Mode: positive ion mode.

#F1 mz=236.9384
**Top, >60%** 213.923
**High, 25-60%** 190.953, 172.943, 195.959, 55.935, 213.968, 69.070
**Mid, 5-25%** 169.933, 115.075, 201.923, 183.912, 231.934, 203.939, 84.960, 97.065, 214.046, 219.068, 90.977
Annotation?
Reads as inorganic or metal-containing ion. RT 1.2 min.

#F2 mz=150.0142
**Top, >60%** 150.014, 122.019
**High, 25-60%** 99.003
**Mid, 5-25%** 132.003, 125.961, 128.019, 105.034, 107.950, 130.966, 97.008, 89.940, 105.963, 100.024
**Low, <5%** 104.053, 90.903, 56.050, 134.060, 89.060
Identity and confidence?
Mass differences fit H2O to 132.003, CO to 122.019. RT 1.2 min.

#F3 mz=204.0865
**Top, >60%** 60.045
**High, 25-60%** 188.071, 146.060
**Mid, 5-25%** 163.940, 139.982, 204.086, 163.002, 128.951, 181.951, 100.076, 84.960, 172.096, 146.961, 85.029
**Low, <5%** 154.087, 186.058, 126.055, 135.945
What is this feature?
[M+H-H2O]+ of C8H15NO6; a weak lead is N-acetylglucosamine, CC(=O)NC1C(O)OC(CO)C(O)C1O or something close to it. This scan alone may not settle the call. RT 1.2 min.
Peak formulas, by exact mass: m/z 204.086 C8H14NO5+ precursor; m/z 100.076 C5H10NO+ (loss of C3H4O4); m/z 85.029 C4H5O2+ (loss of C4H9NO3); m/z 60.045 C2H6NO+ (loss of C6H8O4)
Possible structures for C8H15NO6 [M+H-H2O]+ (probability): N-acetylglucosamine, CC(=O)NC1C(O)OC(CO)C(O)C1O, p=38%; N-Acetyl-D-Mannosamine, CC(=O)NC(C=O)C(O)C(O)C(O)CO, p=4%; CC(=O)NC1C(O)C(O)OC(CO)C1O, p=3%; other, p=55%

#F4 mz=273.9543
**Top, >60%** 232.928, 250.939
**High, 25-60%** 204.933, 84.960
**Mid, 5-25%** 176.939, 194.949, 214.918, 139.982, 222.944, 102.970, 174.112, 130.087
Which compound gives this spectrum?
Reads as inorganic or metal-containing ion. RT 1.2 min.

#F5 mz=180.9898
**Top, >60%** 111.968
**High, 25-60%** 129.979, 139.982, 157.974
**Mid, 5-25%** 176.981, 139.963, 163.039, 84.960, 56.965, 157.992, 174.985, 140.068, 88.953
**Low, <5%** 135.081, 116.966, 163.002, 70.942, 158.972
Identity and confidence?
Reads as inorganic or metal-containing ion. RT 1.2 min.

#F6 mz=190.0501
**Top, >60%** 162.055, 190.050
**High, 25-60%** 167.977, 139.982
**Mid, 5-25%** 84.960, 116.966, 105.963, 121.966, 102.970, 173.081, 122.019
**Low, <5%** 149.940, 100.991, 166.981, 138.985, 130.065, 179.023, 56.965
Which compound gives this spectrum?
[M+H]+ of C10H7NO3, probably Kynurenic acid, O=C(O)c1cc(=O)c2ccccc2[nH]1. RT 1.2 min.

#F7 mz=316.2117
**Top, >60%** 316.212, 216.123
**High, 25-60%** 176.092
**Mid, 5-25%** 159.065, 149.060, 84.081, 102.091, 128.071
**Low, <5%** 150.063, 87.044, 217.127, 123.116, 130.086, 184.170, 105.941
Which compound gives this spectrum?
[M+H]+ of C16H29NO5; a weak lead is COC(=O)CCC(=O)OCCN1C(C)(C)CC(O)CC1(C)C or something close to it. RT 1.2 min.
Peak formulas, by exact mass: m/z 316.212 C16H30NO5+ precursor; m/z 216.123 C10H18NO4+ (loss of C6H12O); m/z 176.092 C7H14NO4+ (loss of C9H16O); m/z 159.065 C7H11O4+ (loss of C9H19NO); m/z 149.060 C9H9O2+ (loss of C7H21NO3); m/z 128.071 C6H10NO2+ (loss of C10H20O3); m/z 102.091 C5H12NO+; m/z 84.081 C5H10N+
Possible structures for C16H29NO5 [M+H]+ (probability): COC(=O)CCC(=O)OCCN1C(C)(C)CC(O)CC1(C)C, p=41%; C=C(CC(=O)OC)OOCCN1C(C)(C)CC(O)CC1(C)C, p=7%; COC(=O)CCC(=O)OCCN1C(C)(C)CCC(O)C1(C)C, p=5%; other, p=47%

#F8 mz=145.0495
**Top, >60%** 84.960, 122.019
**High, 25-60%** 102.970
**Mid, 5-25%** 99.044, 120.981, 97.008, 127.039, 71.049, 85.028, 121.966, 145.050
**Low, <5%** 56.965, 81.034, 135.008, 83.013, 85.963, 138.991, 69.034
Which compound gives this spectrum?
Best ion formula, uncertain: C6H9O4+. Some main peaks are unassigned, so the spectrum may be mixed. RT 1.3 min.

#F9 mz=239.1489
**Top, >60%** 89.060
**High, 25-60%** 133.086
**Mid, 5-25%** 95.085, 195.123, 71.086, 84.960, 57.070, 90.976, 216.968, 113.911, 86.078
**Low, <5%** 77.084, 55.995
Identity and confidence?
[M+H]+ of C10H22O6, probably pentaethylene glycol, OCCOCCOCCOCCOCCO. RT 1.3 min.
Peak formulas, by exact mass: m/z 195.123 C8H19O5+ (loss of C2H4O); m/z 133.086 C6H13O3+ (*CCOCCOCCO); m/z 95.085 C7H11+ (loss of C3H12O6); m/z 89.060 C4H9O2+ (*CCOCCO); m/z 71.086 C5H11+ (loss of C5H12O6); m/z 57.070 C4H9+ (loss of C6H14O6)
Possible structures for C10H22O6 [M+H]+ (probability): pentaethylene glycol, OCCOCCOCCOCCOCCO, p=74%; other, p=26%

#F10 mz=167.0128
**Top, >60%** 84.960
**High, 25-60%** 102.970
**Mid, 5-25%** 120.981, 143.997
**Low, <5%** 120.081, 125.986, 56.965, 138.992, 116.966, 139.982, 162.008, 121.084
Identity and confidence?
Reads as inorganic or metal-containing ion. RT 1.3 min.

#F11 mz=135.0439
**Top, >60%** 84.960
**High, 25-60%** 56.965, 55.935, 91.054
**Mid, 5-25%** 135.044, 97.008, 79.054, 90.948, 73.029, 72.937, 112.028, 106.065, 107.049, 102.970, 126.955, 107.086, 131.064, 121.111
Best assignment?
Likely calcium adduct ion: CaC2H11N2O2+. RT 1.3 min.

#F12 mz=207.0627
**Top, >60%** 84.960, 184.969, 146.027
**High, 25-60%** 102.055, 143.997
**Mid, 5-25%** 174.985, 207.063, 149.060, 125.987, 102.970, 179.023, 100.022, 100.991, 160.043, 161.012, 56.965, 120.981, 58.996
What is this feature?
Ion formula C9H12NaO4+; adduct and structure open. Another ion of the same compound would help confirm this. Some main peaks are unassigned, so the spectrum may be mixed. RT 1.4 min.

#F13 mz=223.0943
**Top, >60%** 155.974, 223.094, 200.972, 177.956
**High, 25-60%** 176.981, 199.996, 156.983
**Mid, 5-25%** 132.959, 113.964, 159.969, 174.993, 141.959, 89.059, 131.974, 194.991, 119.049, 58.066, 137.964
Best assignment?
Small ions: 89.059 C4H9O2+, 58.066 C3H8N+. RT 1.5 min.

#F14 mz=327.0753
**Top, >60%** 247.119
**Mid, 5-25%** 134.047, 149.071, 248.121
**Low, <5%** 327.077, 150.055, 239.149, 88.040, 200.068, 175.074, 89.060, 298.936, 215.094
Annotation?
Best ion formula, uncertain: C12H15N4O5S+. RT 1.5 min.
Peak formulas, by exact mass: m/z 327.077 C12H15N4O5S+ precursor; m/z 247.119 C12H15N4O2+ (loss of SO3); m/z 150.055 C8H8NO2+ (loss of C4H7N3O3S); m/z 149.071 C8H9N2O+ (loss of C4H6N2O4S); m/z 134.047 C7H6N2O+•

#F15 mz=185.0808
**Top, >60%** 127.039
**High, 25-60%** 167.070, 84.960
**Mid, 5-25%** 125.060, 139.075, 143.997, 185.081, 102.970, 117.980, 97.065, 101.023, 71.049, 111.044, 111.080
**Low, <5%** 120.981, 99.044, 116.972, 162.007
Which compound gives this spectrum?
C9H13O4+; most likely C9H12O4 as [M+H]+. No structure assigned. RT 1.5 min.
Peak formulas, by exact mass: m/z 185.081 C9H13O4+ precursor; m/z 167.070 C9H11O3+ (loss of H2O); m/z 139.075 C8H11O2+ (loss of CH2O2); m/z 127.039 C6H7O3+ (loss of C3H6O); m/z 125.060 C7H9O2+ (loss of C2H4O2); m/z 111.080 C7H11O+ (loss of C2H2O3); m/z 111.044 C6H7O2+ (loss of C3H6O2); m/z 101.023 C4H5O3+ (loss of C5H8O); m/z 99.044 C5H7O2+ (loss of C4H6O2); m/z 97.065 C6H9O+ (loss of C3H4O3); m/z 71.049 C4H7O+ (loss of C5H6O3)
Possible structures (probability): Nonane-2,4,6,8-tetraone, CC(=O)CC(=O)CC(=O)CC(C)=O as [M+H]+, p=10%; CC1(C)OC2C3COC(O3)C(O)C2O1 as [M+H-H2O]+, p=9%; CC1(C)OC2CC(=CC=O)OC2O1 as [M+H]+, p=4%; other, p=77%
